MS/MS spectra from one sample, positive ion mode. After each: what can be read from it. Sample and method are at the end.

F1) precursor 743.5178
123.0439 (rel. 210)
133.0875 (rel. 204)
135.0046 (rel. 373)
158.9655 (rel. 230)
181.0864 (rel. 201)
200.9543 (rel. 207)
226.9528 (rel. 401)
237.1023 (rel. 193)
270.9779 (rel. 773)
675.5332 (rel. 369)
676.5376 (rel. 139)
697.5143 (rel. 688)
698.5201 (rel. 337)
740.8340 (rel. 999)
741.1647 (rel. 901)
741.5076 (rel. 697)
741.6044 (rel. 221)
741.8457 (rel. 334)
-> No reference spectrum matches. Formula: undetermined. Mass differences fit CH2O2 to 697.5143. RT = 726 s

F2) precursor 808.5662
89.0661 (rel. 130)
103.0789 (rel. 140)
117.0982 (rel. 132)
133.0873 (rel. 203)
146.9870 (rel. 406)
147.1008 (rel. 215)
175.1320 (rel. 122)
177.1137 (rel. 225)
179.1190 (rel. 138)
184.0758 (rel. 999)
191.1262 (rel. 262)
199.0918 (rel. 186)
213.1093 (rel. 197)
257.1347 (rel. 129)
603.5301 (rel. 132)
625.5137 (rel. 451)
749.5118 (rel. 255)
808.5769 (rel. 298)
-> Tentative composition C42H83NO11P+. Likely class: Glycerophospholipids. RT = 583 s.
Fragment ions: 147.1008 C7H15O3+; 175.1320 C9H19O3+; 184.0758 C12H10NO+; 257.1347 C20H17+; 808.5769 precursor
Chance of each structure: 42% CCCCCCCCCCCCCCCC(=O)OCC(COP(=O)([O-])OCC[N+](C)(C)C)OC(=O)CCCCCCCC1OOC(CCCCCCCC)O1 as [M+H]+; 5% CCCCCCCCCCCCCCCC(=O)OCC(COP(=O)(O)OCC[N+](C)(C)C)OC(=O)CCCCCCCC1OOOC1CCCCCCCC as [M]+; 53% not listed

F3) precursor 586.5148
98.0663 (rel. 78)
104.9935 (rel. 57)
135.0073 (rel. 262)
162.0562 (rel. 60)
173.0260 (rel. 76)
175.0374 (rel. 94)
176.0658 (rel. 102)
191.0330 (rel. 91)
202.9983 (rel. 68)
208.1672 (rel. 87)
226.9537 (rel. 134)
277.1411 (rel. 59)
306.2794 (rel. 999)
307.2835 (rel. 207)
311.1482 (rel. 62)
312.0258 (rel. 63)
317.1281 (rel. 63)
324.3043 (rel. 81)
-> Tentative composition C38H68NO3+. RT = 692 s.
Fragment ions: 162.0562 C9H8NO2+; 306.2794 C20H36NO+

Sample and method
Sample origin: Mus musculus
Acquired on: maXis 4G
Treatment: vehicle
Time: time point 1
Extract: methanol-water (7:3)
Material: feces
Study: Bile acids gavage experiment
